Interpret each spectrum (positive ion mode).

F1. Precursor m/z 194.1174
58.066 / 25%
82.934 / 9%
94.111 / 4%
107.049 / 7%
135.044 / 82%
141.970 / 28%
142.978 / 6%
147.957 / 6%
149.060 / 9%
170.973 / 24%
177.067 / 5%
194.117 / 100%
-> The ion is C11H16NO2+. A better scan would help confirm this. (p = 0.98). RT = 1.0 min.
Peak formulas, by exact mass: m/z 194.117 C11H16NO2+ (precursor); m/z 149.060 C9H9O2+; m/z 135.044 C8H7O2+; m/z 107.049 C7H7O+; m/z 58.066 C3H8N+

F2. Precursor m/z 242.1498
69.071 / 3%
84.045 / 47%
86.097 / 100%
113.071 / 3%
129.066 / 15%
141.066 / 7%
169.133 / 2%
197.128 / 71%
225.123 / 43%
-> [M+H]+ of C11H19N3O3; a weak lead is CC(C)CC1NC(=O)C(CCC(N)=O)NC1=O or something close to it. (p = 0.64). RT = 1.1 min.
Peak formulas, by exact mass: m/z 225.123 C11H17N2O3+; m/z 197.128 C10H17N2O2+; m/z 141.066 C6H9N2O2+; m/z 129.066 C5H9N2O2+; m/z 86.097 C5H12N+; m/z 84.045 C4H6NO+
Structure candidates for C11H19N3O3 [M+H]+, most likely first: CC(C)CC1NC(=O)C(CCC(N)=O)NC1=O 0.64; 3-(5-butan-2-yl-3,6-dioxopiperazin-2-yl)propanamide, CCC(C)C1NC(=O)C(CCC(N)=O)NC1=O (in silico) 0.03; none of these 0.33

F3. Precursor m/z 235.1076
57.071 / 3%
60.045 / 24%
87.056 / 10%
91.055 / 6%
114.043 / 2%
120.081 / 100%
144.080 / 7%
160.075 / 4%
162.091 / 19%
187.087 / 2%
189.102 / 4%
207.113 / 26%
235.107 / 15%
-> [M+H]+ of C12H14N2O3; a weak lead is CYCLO(-PHE-SER), O=C1NC(Cc2ccccc2)C(=O)NC1CO or something close to it. Likely class: Carboxylic acids and derivatives. (p = 0.63). RT = 1.2 min.
Peak formulas, by exact mass: m/z 235.107 C12H15N2O3+ (precursor); m/z 207.113 C11H15N2O2+; m/z 162.091 C10H12NO+; m/z 144.080 C10H10N+; m/z 120.081 C8H10N+; m/z 91.055 C7H7+; m/z 87.056 C3H7N2O+; m/z 60.045 C2H6NO+
Structure candidates, most likely first: CYCLO(-PHE-SER), O=C1NC(Cc2ccccc2)C(=O)NC1CO as [M+H]+ 0.63; Ser-phe, NC(CO)C(=O)NC(Cc1ccccc1)C(=O)O as [M+H-H2O]+ 0.06; none of these 0.31

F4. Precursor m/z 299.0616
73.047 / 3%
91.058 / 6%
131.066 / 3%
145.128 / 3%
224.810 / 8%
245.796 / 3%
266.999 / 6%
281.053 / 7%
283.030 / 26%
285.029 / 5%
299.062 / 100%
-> Reads as metal adduct ion. (p = 0.52). RT = 1.2 min

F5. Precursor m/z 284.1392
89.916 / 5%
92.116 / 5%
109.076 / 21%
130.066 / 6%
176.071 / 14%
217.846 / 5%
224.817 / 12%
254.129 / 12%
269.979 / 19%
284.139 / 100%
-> Ion C16H18N3O2+, likely [M+H]+ of C16H17N3O2; structure open. A better scan would help confirm this. (p = 0.71). RT = 1.2 min.
Peak formulas, by exact mass: m/z 284.139 C16H18N3O2+ (precursor); m/z 254.129 C15H16N3O+; m/z 176.071 C10H10NO2+; m/z 130.066 C9H8N+; m/z 109.076 C6H9N2+

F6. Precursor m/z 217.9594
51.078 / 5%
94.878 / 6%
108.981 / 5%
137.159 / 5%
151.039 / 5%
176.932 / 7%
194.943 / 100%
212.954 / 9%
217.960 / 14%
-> Reads as inorganic or metal-containing ion. (p = 0.80). RT = 1.2 min

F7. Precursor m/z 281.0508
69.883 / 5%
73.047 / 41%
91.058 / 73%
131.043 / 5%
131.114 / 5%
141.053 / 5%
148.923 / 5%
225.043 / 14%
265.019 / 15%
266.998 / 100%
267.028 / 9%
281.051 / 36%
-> Reads as siloxane background ion. (p = 0.95). RT = 1.3 min

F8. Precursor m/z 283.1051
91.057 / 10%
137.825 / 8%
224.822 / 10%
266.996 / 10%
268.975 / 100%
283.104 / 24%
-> The ion is C14H16N2NaO3+. Another ion of the same compound would help confirm this. Some main peaks are unassigned, so the spectrum may be mixed. RT = 1.3 min

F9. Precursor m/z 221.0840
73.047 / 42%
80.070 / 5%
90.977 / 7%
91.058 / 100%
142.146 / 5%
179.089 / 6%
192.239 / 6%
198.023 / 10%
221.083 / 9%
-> Reads as metal adduct ion. (p = 0.97). RT = 1.4 min

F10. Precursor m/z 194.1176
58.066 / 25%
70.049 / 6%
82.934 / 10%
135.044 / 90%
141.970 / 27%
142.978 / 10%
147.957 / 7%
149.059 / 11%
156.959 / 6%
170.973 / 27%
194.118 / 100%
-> Ion C11H16NO2+, likely [M+H]+ of C11H15NO2; structure open. A better scan would help confirm this. (p = 0.90). RT = 1.4 min.
Peak formulas, by exact mass: m/z 194.118 C11H16NO2+ (precursor); m/z 149.059 C9H9O2+; m/z 135.044 C8H7O2+; m/z 58.066 C3H8N+
Structure candidates for C11H15NO2 [M+H]+, most likely first: 3,4-Methylenedioxy-N-methylamphetamine (MDMA), CNC(C)Cc1ccc2c(c1)OCO2 0.14; none of these 0.86

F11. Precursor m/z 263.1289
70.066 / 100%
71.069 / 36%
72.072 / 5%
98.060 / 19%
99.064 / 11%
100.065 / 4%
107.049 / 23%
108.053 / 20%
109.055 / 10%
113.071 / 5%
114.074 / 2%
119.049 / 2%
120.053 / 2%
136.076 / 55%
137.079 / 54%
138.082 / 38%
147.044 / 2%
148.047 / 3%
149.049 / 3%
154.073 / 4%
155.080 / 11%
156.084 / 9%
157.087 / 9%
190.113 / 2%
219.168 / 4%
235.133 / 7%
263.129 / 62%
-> Low-mass fragments fit 107.049 C7H7O+, 98.060 C5H8NO+. No formula scored well. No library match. RT = 1.4 min

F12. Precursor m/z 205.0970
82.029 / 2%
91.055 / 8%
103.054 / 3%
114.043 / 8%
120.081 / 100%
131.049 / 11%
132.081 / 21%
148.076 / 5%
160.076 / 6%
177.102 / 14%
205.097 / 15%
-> [M+H]+ of C11H12N2O2; a weak lead is O=C1CNC(=O)C(Cc2ccccc2)N1 or something close to it. (p = 0.58). RT = 1.4 min.
Peak formulas, by exact mass: m/z 205.097 C11H13N2O2+ (precursor); m/z 177.102 C10H13N2O+; m/z 160.076 C10H10NO+; m/z 148.076 C9H10NO+; m/z 132.081 C9H10N+; m/z 131.049 C9H7O+; m/z 120.081 C8H10N+; m/z 91.055 C7H7+
Structure candidates for C11H12N2O2 [M+H]+, most likely first: O=C1CNC(=O)C(Cc2ccccc2)N1 0.58; none of these 0.42

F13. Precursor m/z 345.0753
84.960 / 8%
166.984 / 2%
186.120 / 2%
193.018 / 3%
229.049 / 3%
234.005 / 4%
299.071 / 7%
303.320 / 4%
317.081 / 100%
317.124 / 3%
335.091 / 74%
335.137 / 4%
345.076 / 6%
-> Best ion formula, uncertain: C21H13O5+. (p = 0.72). RT = 1.5 min.
Peak formulas, by exact mass: m/z 345.076 C21H13O5+ (precursor); m/z 317.081 C20H13O4+; m/z 299.071 C20H11O3+

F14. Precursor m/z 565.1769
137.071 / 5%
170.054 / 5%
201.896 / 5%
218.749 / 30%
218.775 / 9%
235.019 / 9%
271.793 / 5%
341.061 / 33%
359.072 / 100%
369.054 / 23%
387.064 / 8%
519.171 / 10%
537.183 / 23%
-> Neutral losses: CO to 537.183. Low-mass fragments fit 137.071 C7H9N2O+. No formula scored well. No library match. RT = 1.5 min

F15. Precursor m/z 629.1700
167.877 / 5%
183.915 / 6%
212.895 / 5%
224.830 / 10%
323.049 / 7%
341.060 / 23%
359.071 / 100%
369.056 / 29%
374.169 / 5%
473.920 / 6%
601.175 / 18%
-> Neutral losses: CO to 601.175. Candidate ion formulas, none certain: C32H29N4O8S+ (score 0.08, explains 70%). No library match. RT = 1.6 min

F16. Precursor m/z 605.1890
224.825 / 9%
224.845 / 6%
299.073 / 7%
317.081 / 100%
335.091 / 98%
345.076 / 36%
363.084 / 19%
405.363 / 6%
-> Candidate ion formulas, none certain: C33H30N2NaO8+ (score 0.33, explains 81%). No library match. RT = 1.6 min

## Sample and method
Organism: Escherichia coli
MS platform: Q Exactive HF
Preparation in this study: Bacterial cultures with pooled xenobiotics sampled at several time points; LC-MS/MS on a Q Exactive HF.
Treatment: control (no xenobiotics)
Method: Q Exactive HF
Time: time point 5
Project: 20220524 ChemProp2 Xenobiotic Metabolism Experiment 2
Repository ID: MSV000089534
